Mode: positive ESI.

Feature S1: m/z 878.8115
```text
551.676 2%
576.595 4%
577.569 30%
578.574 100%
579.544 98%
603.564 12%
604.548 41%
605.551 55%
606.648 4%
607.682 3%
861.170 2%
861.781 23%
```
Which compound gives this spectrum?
Ion formula probably C55H106NO6+. What was isolated is the M+2 isotope of that ion. tR 28.2 min.

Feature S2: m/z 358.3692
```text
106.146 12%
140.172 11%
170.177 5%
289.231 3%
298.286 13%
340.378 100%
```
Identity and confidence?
Ion formula probably C22H48NO2+. tR 28.4 min.

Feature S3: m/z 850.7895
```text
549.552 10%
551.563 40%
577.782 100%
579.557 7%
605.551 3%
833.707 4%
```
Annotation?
Ion formula probably C53H104NO6+. tR 28.3 min.

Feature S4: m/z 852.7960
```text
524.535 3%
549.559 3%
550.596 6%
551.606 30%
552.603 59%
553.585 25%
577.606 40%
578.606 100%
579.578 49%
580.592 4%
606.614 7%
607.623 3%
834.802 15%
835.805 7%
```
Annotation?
Ion formula probably C53H104NO6+. What was isolated is the M+2 isotope of that ion. tR 28.2 min.

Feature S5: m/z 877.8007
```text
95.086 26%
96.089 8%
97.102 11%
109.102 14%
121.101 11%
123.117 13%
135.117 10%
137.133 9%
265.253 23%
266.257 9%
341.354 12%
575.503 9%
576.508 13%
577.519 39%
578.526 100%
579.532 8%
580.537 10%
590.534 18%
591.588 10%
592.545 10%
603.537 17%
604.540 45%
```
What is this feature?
Ion formula probably C54H105N2O6+. This ion alone may not settle the call. Confidence 0.79. tR 28.1 min.
Peaks:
603.537 = C39H71O4+
577.519 = C32H69N2O6+
575.503 = C32H67N2O6+
341.354 = C21H45N2O+
265.253 = C18H33O+
137.133 = C10H17+
135.117 = C10H15+
123.117 = C9H15+
121.101 = C9H13+
109.102 = C8H13+
97.102 = C7H13+
95.086 = C7H11+

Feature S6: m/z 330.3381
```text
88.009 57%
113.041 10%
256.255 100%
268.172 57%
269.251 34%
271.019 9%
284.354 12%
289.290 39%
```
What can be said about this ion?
Ion formula probably C20H44NO2+. Some main peaks are unassigned, so the spectrum may be mixed. tR 28.2 min.

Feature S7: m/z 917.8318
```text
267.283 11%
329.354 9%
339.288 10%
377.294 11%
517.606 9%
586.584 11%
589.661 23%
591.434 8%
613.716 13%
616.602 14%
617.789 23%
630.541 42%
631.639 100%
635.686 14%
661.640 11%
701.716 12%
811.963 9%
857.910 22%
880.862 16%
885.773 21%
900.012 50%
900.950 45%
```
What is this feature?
Ion formula probably C57H109N2O6+. This ion alone may not settle the call. tR 28.2 min.

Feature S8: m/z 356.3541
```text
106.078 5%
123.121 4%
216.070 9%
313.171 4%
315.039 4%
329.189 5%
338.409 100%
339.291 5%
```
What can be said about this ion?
Ion formula probably C22H46NO2+. Some main peaks are unassigned, so the spectrum may be mixed. tR 28.0 min.

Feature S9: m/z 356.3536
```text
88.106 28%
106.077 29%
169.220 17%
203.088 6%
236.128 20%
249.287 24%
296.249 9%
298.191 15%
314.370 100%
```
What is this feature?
Ion formula probably C22H46NO2+. Some main peaks are unassigned, so the spectrum may be mixed. tR 28.3 min.

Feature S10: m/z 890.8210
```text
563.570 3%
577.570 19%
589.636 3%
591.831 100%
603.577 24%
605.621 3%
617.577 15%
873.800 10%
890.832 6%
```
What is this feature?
Ion formula probably C56H108NO6+. Some main peaks are unassigned, so the spectrum may be mixed. tR 28.4 min.

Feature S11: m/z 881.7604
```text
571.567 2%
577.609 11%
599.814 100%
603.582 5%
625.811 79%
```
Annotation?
Ion formula C55H102NaO6+; adduct and structure open. This scan alone may not settle the call. Some main peaks are unassigned, so the spectrum may be mixed. tR 28.2 min.

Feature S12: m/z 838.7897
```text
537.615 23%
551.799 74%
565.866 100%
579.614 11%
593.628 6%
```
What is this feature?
Ion formula probably C52H104NO6+. Some main peaks are unassigned, so the spectrum may be mixed. tR 28.4 min.

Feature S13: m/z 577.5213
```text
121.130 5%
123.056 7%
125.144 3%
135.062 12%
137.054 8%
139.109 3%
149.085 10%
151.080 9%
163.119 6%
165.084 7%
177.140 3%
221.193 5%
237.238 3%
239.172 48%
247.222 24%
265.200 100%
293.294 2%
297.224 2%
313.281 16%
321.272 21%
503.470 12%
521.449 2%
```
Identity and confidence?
Ion formula C37H69O4+; adduct and structure open. This scan alone may not settle the call. Some main peaks are unassigned, so the spectrum may be mixed. tR 28.2 min.

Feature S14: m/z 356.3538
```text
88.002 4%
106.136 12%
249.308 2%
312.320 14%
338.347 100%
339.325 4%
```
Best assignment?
Ion formula C22H46NO2+; adduct and structure open. tR 28.2 min.

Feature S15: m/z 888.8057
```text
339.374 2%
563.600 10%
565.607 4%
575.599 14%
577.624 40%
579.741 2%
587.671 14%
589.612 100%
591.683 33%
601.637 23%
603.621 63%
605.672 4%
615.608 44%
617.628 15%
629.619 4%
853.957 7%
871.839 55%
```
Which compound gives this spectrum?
Ion formula probably C56H106NO6+. tR 28.1 min.

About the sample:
Organism: Homo sapiens
Mass spectrometer: LTQ Orbitrap Velos
Treatment: viral protein NSP7 plasmid
Strain: HEK293T
Time: 48 h
Material: cells
Study: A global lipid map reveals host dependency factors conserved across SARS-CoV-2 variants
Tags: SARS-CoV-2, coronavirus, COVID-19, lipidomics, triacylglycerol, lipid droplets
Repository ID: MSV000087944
